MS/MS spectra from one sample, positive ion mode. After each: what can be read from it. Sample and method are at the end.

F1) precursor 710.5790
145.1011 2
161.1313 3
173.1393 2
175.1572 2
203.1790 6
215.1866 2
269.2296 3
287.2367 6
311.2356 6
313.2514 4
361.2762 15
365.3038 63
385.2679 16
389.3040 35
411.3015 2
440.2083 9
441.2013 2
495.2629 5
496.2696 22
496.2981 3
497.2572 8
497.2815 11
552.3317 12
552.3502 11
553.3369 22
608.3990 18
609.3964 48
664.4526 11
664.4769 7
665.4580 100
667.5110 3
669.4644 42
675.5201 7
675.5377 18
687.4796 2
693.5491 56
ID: Precursor loses NH3 to 693.5491, H2O + NH3 to 675.5377. RT = 455 s

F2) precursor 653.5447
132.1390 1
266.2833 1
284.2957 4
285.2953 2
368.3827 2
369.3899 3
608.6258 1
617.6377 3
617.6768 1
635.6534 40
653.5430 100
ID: Tentative composition C41H74NaO4+. This ion alone may not settle the call. RT = 514 s

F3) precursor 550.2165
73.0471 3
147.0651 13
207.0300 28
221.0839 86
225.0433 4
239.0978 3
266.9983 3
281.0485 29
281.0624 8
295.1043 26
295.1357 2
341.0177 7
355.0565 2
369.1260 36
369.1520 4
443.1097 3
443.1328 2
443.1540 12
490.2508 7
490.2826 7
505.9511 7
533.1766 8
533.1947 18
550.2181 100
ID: Reads as siloxane background ion. RT = 687 s

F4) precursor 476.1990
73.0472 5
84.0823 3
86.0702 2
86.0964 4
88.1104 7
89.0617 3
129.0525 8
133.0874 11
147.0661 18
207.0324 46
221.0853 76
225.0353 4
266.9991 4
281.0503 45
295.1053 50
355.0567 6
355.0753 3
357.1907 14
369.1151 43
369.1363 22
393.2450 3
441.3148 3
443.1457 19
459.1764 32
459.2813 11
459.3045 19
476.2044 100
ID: Reads as siloxane background ion. RT = 588 s

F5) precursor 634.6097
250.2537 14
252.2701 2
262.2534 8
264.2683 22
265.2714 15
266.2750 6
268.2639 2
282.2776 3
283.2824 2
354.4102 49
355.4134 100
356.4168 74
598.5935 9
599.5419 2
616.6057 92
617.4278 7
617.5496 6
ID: The ion is C41H80NO3+. RT = 497 s

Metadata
Species: Mus musculus
This injection: strain: C57BL/6; material: dorsal root ganglia; time: 16 weeks of age; treatment: high-fat diet
Data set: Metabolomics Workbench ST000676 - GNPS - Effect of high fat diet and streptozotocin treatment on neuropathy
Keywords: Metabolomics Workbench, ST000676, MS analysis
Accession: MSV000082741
